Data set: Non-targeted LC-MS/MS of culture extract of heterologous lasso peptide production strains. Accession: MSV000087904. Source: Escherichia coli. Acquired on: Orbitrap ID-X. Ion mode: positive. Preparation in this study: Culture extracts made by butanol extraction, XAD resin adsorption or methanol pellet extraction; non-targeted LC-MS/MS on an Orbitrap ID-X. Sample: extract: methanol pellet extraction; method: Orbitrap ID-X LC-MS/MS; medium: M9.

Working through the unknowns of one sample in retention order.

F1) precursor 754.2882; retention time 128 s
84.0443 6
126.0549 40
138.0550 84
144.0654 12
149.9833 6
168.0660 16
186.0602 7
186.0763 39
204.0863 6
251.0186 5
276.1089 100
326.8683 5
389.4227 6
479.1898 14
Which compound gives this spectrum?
The ion is C30H48N3O19+. Class: Organooxygen compounds. (p = 0.91).
Peak formulas, by exact mass: 84.0443: C4H6NO+; 126.0549: C6H8NO2+; 138.0550: C7H8NO2+; 144.0654: C6H10NO3+; 168.0660: C8H10NO3+; 186.0602: C4H12NO7+; 186.0763: C8H12NO4+; 204.0863: C8H14NO5+; 251.0186: C11H7O7+; 479.1898: C24H31O10+

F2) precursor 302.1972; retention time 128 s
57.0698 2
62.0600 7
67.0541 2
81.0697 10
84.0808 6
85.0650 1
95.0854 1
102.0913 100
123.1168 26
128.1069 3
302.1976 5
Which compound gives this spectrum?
Tentatively CC1(C)CC(OC(=O)CCC(=O)O)CC(C)(C)N1CCO (C15H27NO5, [M+H]+). (p = 0.65).
Peak formulas, by exact mass: 62.0600: C2H8NO+; 81.0697: C6H9+; 84.0808: C5H10N+; 102.0913: C5H12NO+; 123.1168: C9H15+; 302.1976: C15H28NO5+ (precursor)
Chance of each structure for C15H27NO5 [M+H]+: CC1(C)CC(OC(=O)CCC(=O)O)CC(C)(C)N1CCO 0.65; CC1(C)CC(O)CC(C)(C)N1CCOC(=O)CCC(=O)O 0.05; CCON1C(C)(C)CC(OC(=O)CCC(=O)O)CC1(C)C 0.04; CC(O)N1C(C)(C)CC(OC(=O)CCC(=O)O)CC1(C)C 0.03; not listed 0.23

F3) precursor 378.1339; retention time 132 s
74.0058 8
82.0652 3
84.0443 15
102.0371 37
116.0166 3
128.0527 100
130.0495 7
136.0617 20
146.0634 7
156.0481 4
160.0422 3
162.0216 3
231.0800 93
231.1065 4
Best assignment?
Best ion formula, uncertain: C14H24N3O7S+. (p = 0.51).
Peak formulas, by exact mass: 74.0058: C2H4NS+; 84.0443: C4H6NO+; 102.0371: C4H8NS+; 128.0527: C6H10NS+; 130.0495: C5H8NO3+; 146.0634: C6H12NOS+; 231.0800: C9H15N2O3S+
Chance of each structure for C14H23N3O7S [M+H]+: NC(CCC(=O)NC(CSCC=CCO)C(=O)NCC(=O)O)C(=O)O 0.34; not listed 0.66

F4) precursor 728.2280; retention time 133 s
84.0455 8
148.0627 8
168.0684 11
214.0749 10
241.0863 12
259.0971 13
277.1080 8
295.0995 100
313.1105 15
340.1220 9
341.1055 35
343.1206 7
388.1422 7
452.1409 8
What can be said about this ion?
Ion C30H34N9O13+, likely [M+H]+ of C30H33N9O13; structure open. Class: Carboxylic acids and derivatives. (p = 0.82).
Peak formulas, by exact mass: 168.0684: C11H8N2+•; 241.0863: C15H13O3+; 277.1080: C16H13N4O+; 295.0995: C7H15N6O7+; 313.1105: C7H17N6O8+; 341.1055: C8H17N6O9+; 343.1206: C8H19N6O9+; 388.1422: C9H22N7O10+
Chance of each structure for C30H33N9O13 [M+H]+: Nc1nc2ncc(CN(C=O)c3ccc(C(=O)NC(CCC(=O)NC(CCC(=O)NC(CCC(=O)O)C(=O)O)C(=O)O)C(=O)O)cc3)nc2c(=O)[nH]1 0.15; not listed 0.85

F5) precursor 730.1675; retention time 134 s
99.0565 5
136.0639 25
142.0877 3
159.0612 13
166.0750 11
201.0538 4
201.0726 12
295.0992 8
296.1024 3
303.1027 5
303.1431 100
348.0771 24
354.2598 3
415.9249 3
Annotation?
Likely 3'-dephospho-acetyl-coenzyme A, CC(=O)SCCNC(=O)CCNC(=O)C(O)C(C)(C)COP(=O)(O)OP(=O)(O)OCC1OC(n2cnc3c(N)ncnc32)C(O)C1O (C23H37N7O14P2S, [M+H]+). Class: Fatty Acyls. (p = 0.70).
Chance of each structure for C23H37N7O14P2S [M+H]+: 3'-dephospho-acetyl-coenzyme A, CC(=O)SCCNC(=O)CCNC(=O)C(O)C(C)(C)COP(=O)(O)OP(=O)(O)OCC1OC(n2cnc3c(N)ncnc32)C(O)C1O 0.70; not listed 0.30

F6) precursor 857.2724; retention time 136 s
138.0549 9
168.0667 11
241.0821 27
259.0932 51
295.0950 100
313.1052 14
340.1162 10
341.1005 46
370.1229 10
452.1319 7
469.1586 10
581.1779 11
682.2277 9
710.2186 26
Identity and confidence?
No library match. No formula scored well. By mass alone: 138.0549 C7H8NO2+.

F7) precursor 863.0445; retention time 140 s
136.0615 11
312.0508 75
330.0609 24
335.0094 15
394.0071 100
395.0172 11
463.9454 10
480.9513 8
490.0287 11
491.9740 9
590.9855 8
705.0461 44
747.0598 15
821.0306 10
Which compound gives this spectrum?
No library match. No formula scored well. By mass alone: 136.0615 C5H6N5+.

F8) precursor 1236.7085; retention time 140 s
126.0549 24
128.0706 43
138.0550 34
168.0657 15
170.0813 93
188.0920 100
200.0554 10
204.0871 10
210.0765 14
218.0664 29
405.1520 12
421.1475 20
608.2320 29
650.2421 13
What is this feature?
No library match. No formula scored well. By mass alone: 170.0813 C8H12NO3+, 168.0657 C8H10NO3+, 138.0550 C7H8NO2+, 128.0706 C6H10NO2+, 126.0549 C6H8NO2+.

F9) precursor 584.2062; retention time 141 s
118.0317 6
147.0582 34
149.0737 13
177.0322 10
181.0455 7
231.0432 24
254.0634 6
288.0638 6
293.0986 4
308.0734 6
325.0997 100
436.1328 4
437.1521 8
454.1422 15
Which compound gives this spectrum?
Best ion formula, uncertain: C21H38N5O10S2+. (p = 0.52).
Peak formulas, by exact mass: 118.0317: C4H8NOS+; 147.0582: C5H11N2OS+; 149.0737: C5H13N2OS+; 177.0322: C5H9N2O3S+; 454.1422: C15H28N5O7S2+

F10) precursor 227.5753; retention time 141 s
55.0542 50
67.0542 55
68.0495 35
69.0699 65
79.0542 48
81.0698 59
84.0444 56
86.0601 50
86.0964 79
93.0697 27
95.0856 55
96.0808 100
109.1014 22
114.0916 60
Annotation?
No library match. No formula scored well.

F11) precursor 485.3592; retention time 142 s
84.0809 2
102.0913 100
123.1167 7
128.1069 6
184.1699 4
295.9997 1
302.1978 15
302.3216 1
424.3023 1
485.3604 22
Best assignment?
Likely CC1(C)CC(OC(=O)CCC(=O)OC2CC(C)(C)N(CCO)C(C)(C)C2)CC(C)(C)N1CCO (C26H48N2O6, [M+H]+). (p = 0.72).
Peak formulas, by exact mass: 102.0913: C5H12NO+; 123.1167: C9H15+; 128.1069: C7H14NO+; 485.3604: C26H49N2O6+ (precursor)
Chance of each structure for C26H48N2O6 [M+H]+: CC1(C)CC(OC(=O)CCC(=O)OC2CC(C)(C)N(CCO)C(C)(C)C2)CC(C)(C)N1CCO 0.72; CCON1C(C)(C)CC(OC(=O)CCC(=O)OC2CC(C)(C)N(OCC)C(C)(C)C2)CC1(C)C 0.04; not listed 0.24

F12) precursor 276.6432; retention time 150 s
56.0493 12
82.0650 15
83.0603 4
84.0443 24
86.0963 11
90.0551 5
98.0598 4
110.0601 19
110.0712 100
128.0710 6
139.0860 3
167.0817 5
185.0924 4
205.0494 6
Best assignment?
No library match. No formula scored well. By mass alone: 56.0493 C3H6N+.

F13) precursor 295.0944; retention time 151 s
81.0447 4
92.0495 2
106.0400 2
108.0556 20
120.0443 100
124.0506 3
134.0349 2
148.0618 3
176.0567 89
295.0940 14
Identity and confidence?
The ion is C14H11N6O2+. Class: Pteridines and derivatives. (p = 0.97).
Peak formulas, by exact mass: 108.0556: C5H6N3+; 120.0443: C7H6NO+; 176.0567: C7H6N5O+; 295.0940: C14H11N6O2+ (precursor)
Chance of each structure for C14H12N6O3 [M+H-H2O]+: Pteroic acid, Nc1nc(O)c2nc(CNc3ccc(C(=O)O)cc3)cnc2n1 0.30; not listed 0.70

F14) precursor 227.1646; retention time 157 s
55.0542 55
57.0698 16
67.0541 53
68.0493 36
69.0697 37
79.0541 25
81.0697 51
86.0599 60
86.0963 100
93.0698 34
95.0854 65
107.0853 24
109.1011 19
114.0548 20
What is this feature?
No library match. No formula scored well. By mass alone: 109.1011 C8H13+, 107.0853 C8H11+, 95.0854 C7H11+, 93.0698 C7H9+, 81.0697 C6H9+, 79.0541 C6H7+, 69.0697 C5H9+, 67.0541 C5H7+, 57.0698 C4H9+, 55.0542 C4H7+.

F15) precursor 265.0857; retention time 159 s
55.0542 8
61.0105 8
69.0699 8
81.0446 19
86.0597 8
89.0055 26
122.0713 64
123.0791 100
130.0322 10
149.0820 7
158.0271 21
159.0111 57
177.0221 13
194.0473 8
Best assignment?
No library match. No formula scored well. By mass alone: 149.0820 C7H9N4+, 122.0713 C6H8N3+, 86.0597 C4H8NO+, 81.0446 C4H5N2+, 69.0699 C5H9+, 55.0542 C4H7+.
